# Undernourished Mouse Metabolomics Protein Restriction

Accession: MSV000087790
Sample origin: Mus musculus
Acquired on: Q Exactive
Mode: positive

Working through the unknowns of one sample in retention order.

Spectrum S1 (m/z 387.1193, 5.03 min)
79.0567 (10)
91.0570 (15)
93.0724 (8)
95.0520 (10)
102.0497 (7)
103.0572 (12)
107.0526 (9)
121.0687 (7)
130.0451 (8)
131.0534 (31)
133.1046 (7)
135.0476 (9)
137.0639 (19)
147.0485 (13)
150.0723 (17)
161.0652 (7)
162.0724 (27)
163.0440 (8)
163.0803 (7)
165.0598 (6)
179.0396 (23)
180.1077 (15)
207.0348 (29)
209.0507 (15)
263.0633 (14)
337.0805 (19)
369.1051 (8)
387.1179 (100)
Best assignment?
Tentative formulas, best first: C20H20FN2O3S+ (87% of fragment height). The first would be C20H19FN2O3S as [M+H]+. Assuming C20H20FN2O3S+: main product ions: 369.1051 C20H18FN2O2S+, 337.0805 C19H14FN2OS+, 209.0507 C13H6FN2+, 162.0724 C10H9FN+, 150.0723 C9H9FN+, 137.0639 C5H13O2S+, 135.0476 C5H11O2S+, 131.0534 C6H11OS+, 121.0687 C5H13OS+, 107.0526 C4H11OS+, 103.0572 C5H11S+, 91.0570 C4H11S+.

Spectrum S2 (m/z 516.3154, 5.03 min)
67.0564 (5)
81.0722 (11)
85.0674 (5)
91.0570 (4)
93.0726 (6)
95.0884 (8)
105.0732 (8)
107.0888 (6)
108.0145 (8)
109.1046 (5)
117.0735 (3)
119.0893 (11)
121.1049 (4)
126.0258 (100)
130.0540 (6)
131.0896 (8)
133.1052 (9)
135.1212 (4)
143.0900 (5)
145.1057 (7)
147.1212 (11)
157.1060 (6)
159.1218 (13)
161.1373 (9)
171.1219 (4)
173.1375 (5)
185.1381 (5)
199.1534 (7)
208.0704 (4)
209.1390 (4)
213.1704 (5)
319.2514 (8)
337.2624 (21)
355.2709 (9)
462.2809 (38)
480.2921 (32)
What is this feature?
Neutral losses: 2 H2O to 480.2921, 3 H2O to 462.2809.

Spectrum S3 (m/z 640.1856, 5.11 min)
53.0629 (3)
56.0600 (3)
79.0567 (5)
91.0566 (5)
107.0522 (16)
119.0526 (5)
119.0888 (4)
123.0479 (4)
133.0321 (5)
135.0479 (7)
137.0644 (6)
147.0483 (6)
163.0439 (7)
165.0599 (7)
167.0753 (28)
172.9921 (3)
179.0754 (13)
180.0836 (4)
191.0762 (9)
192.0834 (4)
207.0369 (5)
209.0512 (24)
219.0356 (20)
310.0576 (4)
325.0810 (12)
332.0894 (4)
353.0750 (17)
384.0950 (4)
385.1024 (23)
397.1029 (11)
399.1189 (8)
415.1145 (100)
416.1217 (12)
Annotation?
Tentative formulas, best first: C32H34NO11S+ (97% of fragment height).

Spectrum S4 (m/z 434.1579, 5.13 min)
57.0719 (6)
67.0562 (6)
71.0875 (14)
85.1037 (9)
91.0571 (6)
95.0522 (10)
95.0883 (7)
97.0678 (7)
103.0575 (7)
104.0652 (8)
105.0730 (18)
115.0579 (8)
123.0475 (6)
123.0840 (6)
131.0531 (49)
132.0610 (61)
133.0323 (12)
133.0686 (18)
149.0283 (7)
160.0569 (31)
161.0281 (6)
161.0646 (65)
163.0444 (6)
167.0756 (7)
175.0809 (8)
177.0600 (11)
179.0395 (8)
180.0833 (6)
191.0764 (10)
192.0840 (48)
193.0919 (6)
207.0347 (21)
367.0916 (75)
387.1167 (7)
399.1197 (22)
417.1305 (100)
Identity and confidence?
Neutral losses: NH3 to 417.1305, H2O + NH3 to 399.1197.

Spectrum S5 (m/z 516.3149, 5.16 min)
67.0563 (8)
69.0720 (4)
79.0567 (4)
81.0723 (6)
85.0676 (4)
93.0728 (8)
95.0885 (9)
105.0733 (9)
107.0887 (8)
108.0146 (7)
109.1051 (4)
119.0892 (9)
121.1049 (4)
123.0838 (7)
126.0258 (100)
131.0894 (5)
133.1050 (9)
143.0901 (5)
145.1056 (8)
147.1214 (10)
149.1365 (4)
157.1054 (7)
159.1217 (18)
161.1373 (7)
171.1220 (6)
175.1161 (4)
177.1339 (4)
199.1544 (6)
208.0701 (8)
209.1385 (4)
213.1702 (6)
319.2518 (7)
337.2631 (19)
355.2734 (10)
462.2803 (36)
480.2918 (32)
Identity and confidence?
Neutral losses: 2 H2O to 480.2918, 3 H2O to 462.2803.

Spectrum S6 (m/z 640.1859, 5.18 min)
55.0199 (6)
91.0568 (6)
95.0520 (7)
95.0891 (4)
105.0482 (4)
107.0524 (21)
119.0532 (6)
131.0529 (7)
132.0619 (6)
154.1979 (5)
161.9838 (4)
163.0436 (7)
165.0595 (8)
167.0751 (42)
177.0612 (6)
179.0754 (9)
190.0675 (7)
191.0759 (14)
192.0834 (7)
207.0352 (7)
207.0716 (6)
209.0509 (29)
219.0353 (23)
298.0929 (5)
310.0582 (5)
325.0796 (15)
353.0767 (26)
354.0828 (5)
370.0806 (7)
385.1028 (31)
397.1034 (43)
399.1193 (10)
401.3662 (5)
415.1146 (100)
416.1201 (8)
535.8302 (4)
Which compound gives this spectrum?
Tentative formulas, best first: C32H34NO11S+ (97% of fragment height).

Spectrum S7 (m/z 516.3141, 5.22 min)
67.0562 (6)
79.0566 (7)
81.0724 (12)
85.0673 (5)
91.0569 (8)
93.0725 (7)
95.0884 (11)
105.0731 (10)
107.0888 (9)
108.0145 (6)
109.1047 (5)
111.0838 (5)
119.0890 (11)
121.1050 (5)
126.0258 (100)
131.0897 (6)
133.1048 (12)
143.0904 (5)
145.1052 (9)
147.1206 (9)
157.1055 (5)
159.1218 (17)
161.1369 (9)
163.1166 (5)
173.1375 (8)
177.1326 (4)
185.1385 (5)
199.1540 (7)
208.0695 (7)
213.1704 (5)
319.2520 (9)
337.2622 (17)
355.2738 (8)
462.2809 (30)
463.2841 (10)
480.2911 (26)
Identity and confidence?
Neutral losses: 2 H2O to 480.2911, 3 H2O to 462.2809.

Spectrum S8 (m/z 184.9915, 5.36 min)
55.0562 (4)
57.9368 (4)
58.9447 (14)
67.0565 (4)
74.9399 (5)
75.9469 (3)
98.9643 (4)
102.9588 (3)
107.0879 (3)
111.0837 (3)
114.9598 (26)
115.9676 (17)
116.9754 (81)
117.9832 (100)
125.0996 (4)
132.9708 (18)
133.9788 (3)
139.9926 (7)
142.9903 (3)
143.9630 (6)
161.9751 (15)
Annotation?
Reads as inorganic or metal-containing ion.

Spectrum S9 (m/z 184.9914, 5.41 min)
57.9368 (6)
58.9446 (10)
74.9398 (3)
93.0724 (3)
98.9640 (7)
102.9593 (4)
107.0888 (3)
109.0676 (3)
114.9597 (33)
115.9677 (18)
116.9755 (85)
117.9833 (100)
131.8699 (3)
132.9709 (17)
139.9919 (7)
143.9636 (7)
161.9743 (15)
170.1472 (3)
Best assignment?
Reads as inorganic or metal-containing ion.

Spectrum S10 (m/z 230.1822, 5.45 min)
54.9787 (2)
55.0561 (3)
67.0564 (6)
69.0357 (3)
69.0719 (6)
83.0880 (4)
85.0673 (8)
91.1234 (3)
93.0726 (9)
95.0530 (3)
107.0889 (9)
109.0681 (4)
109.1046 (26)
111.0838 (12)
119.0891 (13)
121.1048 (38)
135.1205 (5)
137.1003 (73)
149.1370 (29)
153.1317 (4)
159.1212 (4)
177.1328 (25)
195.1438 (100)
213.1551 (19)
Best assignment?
Neutral losses: NH3 to 213.1551, H2O + NH3 to 195.1438.

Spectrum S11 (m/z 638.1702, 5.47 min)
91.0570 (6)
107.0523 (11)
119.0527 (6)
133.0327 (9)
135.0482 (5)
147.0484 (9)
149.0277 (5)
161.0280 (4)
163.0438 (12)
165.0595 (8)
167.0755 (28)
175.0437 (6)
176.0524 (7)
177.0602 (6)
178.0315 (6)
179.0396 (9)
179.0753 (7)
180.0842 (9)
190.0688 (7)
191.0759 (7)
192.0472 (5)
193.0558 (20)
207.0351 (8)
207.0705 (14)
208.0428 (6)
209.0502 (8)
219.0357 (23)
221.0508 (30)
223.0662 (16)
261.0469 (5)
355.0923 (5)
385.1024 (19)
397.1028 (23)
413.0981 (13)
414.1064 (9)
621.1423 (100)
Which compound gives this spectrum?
Neutral losses: NH3 to 621.1423. Tentative formulas, best first: C29H33FNO12S+ (100% of fragment height).

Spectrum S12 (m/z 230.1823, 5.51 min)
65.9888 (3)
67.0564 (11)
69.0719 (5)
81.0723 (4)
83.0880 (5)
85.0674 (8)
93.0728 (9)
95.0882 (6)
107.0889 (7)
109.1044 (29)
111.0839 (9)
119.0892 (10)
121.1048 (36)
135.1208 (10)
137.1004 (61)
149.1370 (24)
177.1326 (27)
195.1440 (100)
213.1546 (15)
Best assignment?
Neutral losses: NH3 to 213.1546, H2O + NH3 to 195.1440.

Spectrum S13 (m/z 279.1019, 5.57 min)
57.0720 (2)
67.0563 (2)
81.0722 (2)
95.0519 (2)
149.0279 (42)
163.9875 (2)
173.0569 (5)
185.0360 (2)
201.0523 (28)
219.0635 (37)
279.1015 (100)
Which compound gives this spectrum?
Best ion formula, uncertain: C10H19N2O5S+. The call may need more than this one scan.

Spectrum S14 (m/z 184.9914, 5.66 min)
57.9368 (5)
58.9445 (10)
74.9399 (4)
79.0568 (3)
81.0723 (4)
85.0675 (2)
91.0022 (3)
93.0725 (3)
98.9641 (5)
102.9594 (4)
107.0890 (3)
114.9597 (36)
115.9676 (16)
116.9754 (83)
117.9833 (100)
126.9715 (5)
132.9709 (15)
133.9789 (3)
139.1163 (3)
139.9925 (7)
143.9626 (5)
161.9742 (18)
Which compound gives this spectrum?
Reads as inorganic or metal-containing ion.

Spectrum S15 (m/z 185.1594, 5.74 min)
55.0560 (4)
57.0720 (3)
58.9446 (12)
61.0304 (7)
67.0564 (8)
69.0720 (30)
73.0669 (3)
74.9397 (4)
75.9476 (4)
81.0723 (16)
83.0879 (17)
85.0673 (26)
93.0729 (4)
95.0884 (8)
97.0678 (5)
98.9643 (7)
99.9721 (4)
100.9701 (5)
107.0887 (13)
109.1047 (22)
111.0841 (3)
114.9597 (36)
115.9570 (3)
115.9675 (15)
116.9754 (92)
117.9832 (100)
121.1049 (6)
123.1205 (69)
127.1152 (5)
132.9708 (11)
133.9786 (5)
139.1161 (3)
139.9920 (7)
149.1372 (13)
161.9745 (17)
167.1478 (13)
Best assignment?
Neutral losses: H2O to 167.1478, 2 H2O to 149.1372.

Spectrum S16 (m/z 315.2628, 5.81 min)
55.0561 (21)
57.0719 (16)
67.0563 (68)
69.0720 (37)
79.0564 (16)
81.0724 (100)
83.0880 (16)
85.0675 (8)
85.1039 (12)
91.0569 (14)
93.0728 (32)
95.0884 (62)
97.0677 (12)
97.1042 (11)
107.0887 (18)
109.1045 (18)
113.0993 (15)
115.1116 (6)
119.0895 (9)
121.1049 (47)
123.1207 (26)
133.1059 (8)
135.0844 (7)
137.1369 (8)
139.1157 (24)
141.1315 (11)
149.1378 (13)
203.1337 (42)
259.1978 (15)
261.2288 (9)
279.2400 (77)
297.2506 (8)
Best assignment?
Best ion formula, uncertain: C17H35N2O3+. A better scan would help confirm this. Some main peaks are unassigned, so the spectrum may be mixed.
